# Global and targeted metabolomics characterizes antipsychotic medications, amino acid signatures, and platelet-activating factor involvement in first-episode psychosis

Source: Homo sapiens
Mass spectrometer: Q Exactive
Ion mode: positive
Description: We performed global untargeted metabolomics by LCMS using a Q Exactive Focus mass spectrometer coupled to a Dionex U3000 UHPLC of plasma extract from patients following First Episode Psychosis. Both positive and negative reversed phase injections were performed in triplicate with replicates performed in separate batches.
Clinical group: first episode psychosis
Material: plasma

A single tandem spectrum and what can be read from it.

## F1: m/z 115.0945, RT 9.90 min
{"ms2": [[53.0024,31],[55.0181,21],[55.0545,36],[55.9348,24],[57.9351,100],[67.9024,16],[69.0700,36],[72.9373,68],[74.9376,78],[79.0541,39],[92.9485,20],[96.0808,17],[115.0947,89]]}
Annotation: Composition C6H12NO+; not identified further. What was isolated is the M+1 isotope of that ion.
